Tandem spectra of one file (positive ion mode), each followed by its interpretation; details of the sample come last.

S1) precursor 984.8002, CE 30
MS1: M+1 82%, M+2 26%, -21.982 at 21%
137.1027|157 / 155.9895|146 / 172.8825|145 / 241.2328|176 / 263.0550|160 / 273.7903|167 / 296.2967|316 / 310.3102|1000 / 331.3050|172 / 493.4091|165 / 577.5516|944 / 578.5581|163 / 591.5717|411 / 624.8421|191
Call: Tentative composition C62H107NNaO6+. Another ion of the same compound would help confirm this. Observed at 20.4 min.
Assigned peaks: 577.5516: C36H74NaO3+; 310.3102: C20H40NO+; 263.0550: C13H11O6+; 155.9895: C3H3NNaO5+

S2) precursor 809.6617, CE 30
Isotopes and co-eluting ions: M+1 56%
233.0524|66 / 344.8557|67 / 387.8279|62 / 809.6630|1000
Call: The ion is C50H90NaO6+. This scan alone may not settle the call. Observed at 20.4 min.

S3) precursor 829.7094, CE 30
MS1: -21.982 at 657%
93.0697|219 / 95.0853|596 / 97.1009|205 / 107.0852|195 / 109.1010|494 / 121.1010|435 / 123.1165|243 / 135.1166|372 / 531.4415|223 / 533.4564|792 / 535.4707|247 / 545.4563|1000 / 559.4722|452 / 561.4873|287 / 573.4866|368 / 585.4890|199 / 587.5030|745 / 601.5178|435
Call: Tentative composition C52H94NO6+. Observed at 20.4 min.

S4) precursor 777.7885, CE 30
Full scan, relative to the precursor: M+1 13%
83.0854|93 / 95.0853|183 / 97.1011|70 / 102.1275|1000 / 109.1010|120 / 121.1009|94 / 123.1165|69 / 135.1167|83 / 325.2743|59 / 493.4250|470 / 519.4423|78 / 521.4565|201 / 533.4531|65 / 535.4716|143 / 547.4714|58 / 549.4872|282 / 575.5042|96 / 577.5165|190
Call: Low-mass fragments fit 135.1167 C10H15+, 123.1165 C9H15+, 121.1009 C9H13+, 109.1010 C8H13+, 102.1275 C6H16N+, 97.1011 C7H13+, 95.0853 C7H11+, 83.0854 C6H11+. Observed at 20.4 min.

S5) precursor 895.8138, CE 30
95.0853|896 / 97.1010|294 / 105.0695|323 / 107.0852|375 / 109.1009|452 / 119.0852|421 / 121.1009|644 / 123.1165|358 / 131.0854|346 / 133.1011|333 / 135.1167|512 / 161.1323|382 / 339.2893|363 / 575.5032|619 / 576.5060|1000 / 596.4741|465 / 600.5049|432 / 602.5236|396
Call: Low-mass fragments fit 161.1323 C12H17+, 135.1167 C10H15+, 133.1011 C10H13+, 131.0854 C10H11+, 123.1165 C9H15+, 121.1009 C9H13+, 119.0852 C9H11+, 109.1009 C8H13+, 107.0852 C8H11+, 105.0695 C8H9+, 97.1010 C7H13+, 95.0853 C7H11+. The spectrum may be mixed. Observed at 20.4 min.

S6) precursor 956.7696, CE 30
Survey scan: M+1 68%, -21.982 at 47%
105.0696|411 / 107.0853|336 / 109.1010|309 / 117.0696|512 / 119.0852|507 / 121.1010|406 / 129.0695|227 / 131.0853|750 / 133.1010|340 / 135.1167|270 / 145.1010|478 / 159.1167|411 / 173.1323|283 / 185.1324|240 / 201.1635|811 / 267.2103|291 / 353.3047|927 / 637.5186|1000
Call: Tentative composition C60H103NNaO6+. Another ion of the same compound would help confirm this. Observed at 20.4 min.
Assigned peaks: 637.5186: C42H69O4+; 353.3047: C22H41O3+; 267.2103: C20H27+; 201.1635: C15H21+; 185.1324: C14H17+; 173.1323: C13H17+; 159.1167: C12H15+; 145.1010: C11H13+; 135.1167: C10H15+; 133.1010: C10H13+; 131.0853: C10H11+; 129.0695: C10H9+; 121.1010: C9H13+; 119.0852: C9H11+; 117.0696: C9H9+; 109.1010: C8H13+; 107.0853: C8H11+; 105.0696: C8H9+

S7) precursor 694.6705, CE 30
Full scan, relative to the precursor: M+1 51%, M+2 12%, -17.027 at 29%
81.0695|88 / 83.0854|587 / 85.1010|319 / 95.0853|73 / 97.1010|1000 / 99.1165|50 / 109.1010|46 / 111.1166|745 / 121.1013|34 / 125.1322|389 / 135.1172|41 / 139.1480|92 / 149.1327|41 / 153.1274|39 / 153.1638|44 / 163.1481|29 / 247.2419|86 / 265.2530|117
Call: Ion C44H88NO4+, likely [M+NH4]+ of C44H84O4; structure open. Observed at 20.4 min.
Assigned peaks: 265.2530: C18H33O+; 247.2419: C18H31+; 153.1638: C11H21+; 149.1327: C11H17+; 139.1480: C10H19+; 135.1172: C10H15+; 125.1322: C9H17+; 111.1166: C8H15+; 109.1010: C8H13+; 99.1165: C7H15+; 97.1010: C7H13+; 95.0853: C7H11+; 85.1010: C6H13+; 83.0854: C6H11+; 81.0695: C6H9+

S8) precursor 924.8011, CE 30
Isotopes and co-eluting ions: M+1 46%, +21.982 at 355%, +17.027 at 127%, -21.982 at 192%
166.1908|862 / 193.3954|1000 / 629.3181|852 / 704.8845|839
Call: Tentative composition C59H106NO6+. Some main peaks are unassigned, so the spectrum may be mixed. Observed at 20.4 min.

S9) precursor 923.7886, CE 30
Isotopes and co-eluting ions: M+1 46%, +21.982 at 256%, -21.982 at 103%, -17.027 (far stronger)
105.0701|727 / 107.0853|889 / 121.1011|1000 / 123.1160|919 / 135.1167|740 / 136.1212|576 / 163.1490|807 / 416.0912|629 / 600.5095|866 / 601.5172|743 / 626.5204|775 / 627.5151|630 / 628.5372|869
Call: Tentative composition C59H104NO6+. Observed at 20.4 min.

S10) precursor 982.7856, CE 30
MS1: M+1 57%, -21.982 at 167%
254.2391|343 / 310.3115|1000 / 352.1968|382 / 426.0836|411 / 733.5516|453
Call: Tentative composition C62H105NNaO6+. Another ion of the same compound would help confirm this. Observed at 20.4 min.

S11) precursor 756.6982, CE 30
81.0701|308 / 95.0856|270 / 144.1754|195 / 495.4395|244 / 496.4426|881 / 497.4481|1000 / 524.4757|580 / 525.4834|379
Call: Tentative composition C46H92NO6+. What was isolated is the M+2 isotope of that ion. Observed at 20.4 min.

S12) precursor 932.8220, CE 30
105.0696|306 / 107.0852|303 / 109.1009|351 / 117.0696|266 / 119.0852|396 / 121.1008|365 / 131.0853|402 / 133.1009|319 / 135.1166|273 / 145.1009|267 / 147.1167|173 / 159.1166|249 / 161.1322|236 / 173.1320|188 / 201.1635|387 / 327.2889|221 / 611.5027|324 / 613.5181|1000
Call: Low-mass fragments fit 173.1320 C13H17+, 161.1322 C12H17+, 159.1166 C12H15+, 147.1167 C11H15+, 145.1009 C11H13+, 135.1166 C10H15+, 133.1009 C10H13+, 131.0853 C10H11+, 121.1008 C9H13+, 119.0852 C9H11+, 117.0696 C9H9+, 109.1009 C8H13+, 107.0852 C8H11+, 105.0696 C8H9+. The spectrum may be mixed. Observed at 20.4 min.

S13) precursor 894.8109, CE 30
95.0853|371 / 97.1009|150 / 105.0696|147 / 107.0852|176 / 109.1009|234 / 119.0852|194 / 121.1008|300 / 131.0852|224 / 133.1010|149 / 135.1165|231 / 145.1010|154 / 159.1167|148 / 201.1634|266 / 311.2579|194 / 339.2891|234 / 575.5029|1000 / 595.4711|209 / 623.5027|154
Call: Low-mass fragments fit 159.1167 C12H15+, 145.1010 C11H13+, 135.1165 C10H15+, 133.1010 C10H13+, 131.0852 C10H11+, 121.1008 C9H13+, 119.0852 C9H11+, 109.1009 C8H13+, 107.0852 C8H11+, 105.0696 C8H9+, 97.1009 C7H13+, 95.0853 C7H11+. The spectrum may be mixed. Observed at 20.4 min.

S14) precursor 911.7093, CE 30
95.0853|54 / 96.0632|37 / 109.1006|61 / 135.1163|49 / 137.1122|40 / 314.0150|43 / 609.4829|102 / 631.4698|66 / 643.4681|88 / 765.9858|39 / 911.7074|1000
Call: Tentative composition C58H96NaO6+. The spectrum may be mixed. Observed at 20.4 min.
Assigned peaks: 911.7074: precursor; 643.4681: C41H64NaO4+; 609.4829: C38H66NaO4+; 135.1163: C10H15+; 109.1006: C8H13+; 95.0853: C7H11+

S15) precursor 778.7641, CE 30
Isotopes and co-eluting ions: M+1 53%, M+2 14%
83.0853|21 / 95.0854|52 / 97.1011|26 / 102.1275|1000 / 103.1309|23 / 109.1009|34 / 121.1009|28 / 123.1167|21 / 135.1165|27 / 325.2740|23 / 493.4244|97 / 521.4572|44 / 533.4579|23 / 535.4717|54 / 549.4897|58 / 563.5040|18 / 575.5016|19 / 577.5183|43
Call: Tentative composition C50H100NO4+. Observed at 20.4 min.
Assigned peaks: 95.0854: C7H11+

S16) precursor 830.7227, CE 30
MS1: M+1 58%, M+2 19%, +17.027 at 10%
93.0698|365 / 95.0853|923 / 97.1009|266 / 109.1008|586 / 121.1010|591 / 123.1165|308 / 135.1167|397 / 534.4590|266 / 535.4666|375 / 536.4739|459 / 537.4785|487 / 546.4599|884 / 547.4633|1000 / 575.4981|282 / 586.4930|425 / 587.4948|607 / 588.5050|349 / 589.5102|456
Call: The ion is C52H96NO6+. Observed at 20.4 min.

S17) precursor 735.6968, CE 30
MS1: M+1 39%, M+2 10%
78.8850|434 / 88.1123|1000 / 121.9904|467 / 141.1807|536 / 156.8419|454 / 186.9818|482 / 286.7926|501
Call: The ion is C46H91N2O4+. Another ion of the same compound would help confirm this. Some main peaks are unassigned, so the spectrum may be mixed. Observed at 20.4 min.

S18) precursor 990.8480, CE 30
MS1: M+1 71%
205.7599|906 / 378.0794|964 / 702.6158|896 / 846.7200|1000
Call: Tentative composition C64H112NO6+. This scan alone may not settle the call. Some main peaks are unassigned, so the spectrum may be mixed. Observed at 20.4 min.

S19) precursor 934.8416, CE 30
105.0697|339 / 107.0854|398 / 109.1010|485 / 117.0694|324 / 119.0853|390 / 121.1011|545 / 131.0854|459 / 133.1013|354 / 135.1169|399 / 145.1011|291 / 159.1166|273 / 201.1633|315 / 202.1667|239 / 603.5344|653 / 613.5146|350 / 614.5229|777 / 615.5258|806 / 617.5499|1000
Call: Low-mass fragments fit 159.1166 C12H15+, 145.1011 C11H13+, 135.1169 C10H15+, 133.1013 C10H13+, 131.0854 C10H11+, 121.1011 C9H13+, 119.0853 C9H11+, 117.0694 C9H9+, 109.1010 C8H13+, 107.0854 C8H11+, 105.0697 C8H9+. The spectrum may be mixed. Observed at 20.4 min.

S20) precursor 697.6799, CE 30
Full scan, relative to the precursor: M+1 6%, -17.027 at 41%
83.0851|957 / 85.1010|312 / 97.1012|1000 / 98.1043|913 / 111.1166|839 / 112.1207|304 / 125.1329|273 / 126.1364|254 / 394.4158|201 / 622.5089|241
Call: Tentative composition C43H89N2O4+. Another ion of the same compound would help confirm this. Observed at 20.4 min.
Assigned peaks: 125.1329: C9H17+; 111.1166: C8H15+; 97.1012: C7H13+; 85.1010: C6H13+; 83.0851: C6H11+

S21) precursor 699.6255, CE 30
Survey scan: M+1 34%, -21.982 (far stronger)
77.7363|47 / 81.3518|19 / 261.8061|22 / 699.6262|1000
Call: Tentative composition C44H84NaO4+. Another ion of the same compound would help confirm this. Observed at 20.4 min.

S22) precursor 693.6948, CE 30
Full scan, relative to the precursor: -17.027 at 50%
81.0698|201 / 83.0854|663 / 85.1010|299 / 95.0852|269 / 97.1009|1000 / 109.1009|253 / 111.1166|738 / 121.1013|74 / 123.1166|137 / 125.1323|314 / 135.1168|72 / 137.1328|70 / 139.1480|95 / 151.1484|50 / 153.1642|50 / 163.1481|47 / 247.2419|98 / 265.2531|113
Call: Ion C45H90NO3+, likely [M+NH4]+ of C45H86O3; structure open. What was isolated is the M+1 isotope of that ion. Observed at 20.4 min.

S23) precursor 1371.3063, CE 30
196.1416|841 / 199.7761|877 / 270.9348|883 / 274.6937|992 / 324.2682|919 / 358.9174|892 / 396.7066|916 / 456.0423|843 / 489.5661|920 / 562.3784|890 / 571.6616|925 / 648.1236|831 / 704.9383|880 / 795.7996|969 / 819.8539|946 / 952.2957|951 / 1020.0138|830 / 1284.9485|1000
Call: Tentative composition C88H172NO8+. Another ion of the same compound would help confirm this. Some main peaks are unassigned, so the spectrum may be mixed. Observed at 20.4 min.

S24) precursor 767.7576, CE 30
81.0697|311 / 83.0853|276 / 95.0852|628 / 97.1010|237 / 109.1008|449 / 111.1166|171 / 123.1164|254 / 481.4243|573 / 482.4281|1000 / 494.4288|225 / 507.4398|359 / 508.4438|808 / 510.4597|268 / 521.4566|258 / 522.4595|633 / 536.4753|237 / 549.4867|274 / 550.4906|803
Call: Tentative composition C48H99N2O4+. Another ion of the same compound would help confirm this. Some main peaks are unassigned, so the spectrum may be mixed. The spectrum may be mixed. Observed at 20.4 min.

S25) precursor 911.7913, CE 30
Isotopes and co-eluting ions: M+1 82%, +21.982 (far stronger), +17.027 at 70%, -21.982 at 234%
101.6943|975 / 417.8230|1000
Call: Tentative composition C58H104NO6+. What was isolated is the M+1 isotope of that ion. Observed at 20.4 min.

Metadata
Sample origin: Caenorhabditis elegans
Acquired on: Thermo Orbitrap ID-X Tribrid
Medium: NGM plates with OP50, 51 mM NaCl
Material: whole worms (day 1 adults)
Genotype: wild type
Method: positive mode lipidomics, C18
Time: day 1 adult
Run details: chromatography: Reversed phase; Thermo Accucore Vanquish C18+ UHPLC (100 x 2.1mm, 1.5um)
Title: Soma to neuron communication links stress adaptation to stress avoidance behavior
